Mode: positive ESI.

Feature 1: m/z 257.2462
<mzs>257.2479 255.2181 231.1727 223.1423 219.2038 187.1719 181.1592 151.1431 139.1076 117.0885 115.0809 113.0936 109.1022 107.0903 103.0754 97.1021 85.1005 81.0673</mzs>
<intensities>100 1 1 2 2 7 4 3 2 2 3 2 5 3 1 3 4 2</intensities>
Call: Likely formula C16H32O2 ([M+H]+, ion C16H33O2+). RT 452 s.

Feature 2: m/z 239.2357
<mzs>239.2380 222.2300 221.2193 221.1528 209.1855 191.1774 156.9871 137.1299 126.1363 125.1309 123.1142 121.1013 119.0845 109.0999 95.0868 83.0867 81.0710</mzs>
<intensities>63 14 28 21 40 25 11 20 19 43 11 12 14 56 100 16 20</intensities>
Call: The ion is C16H31O+. A better scan would help confirm this. RT 452 s.

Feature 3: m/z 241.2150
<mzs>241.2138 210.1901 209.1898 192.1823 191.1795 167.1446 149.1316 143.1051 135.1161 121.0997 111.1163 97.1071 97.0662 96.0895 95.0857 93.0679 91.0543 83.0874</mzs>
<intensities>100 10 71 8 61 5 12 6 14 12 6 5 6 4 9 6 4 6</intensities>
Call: Likely formula C15H28O2 ([M+H]+, ion C15H29O2+). A better scan would help confirm this. RT 453 s.
Fragment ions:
  241.2138: C15H29O2+ precursor
  209.1898: C14H25O+ loss of CH4O
  191.1795: C14H23+ loss of CH6O2
  143.1051: C8H15O2+ loss of C7H14
  121.0997: C9H13+
  111.1163: C8H15+
  95.0857: C7H11+
  91.0543: C7H7+

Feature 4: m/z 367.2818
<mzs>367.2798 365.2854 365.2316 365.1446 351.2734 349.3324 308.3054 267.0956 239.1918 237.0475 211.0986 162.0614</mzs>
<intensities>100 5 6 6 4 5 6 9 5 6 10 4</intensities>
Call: Tentative composition C20H40NaO4+. This ion alone may not settle the call. RT 454 s.

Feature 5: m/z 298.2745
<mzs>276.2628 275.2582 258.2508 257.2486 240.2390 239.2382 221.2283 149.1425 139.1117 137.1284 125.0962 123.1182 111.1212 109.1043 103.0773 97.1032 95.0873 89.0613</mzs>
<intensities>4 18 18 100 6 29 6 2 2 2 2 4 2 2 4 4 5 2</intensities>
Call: The ion is C18H36NO2+. A better scan would help confirm this. RT 456 s.
Fragment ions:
  257.2486: C16H33O2+ loss of C2H3N
  239.2382: C16H31O+ loss of C2H5NO

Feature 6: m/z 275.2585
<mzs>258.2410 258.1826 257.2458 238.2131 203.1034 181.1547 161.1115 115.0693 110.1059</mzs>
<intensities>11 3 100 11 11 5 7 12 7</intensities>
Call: Tentative composition C16H35O3+. A better scan would help confirm this. RT 457 s.
Fragment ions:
  257.2458: C16H33O2+ loss of H2O

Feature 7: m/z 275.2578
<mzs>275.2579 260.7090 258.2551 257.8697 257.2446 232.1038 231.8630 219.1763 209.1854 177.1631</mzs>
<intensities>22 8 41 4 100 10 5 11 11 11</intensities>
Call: Tentative composition C16H35O3+. A better scan would help confirm this. RT 458 s.

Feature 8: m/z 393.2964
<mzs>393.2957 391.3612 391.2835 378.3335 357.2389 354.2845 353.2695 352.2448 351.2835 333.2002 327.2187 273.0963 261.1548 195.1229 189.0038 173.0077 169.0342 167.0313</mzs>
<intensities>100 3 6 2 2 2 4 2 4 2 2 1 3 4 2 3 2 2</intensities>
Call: Tentative composition C24H41O4+. A better scan would help confirm this. RT 461 s.

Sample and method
Species: Homo sapiens
Mass spectrometer: maXis
Preparation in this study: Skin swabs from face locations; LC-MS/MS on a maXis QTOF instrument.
Material: facial skin swab
Treatment: Colgate facial cleanser
Time: day 14, 4 hours after use
Study: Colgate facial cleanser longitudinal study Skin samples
Keywords: Facial cleanser, skin, temporal
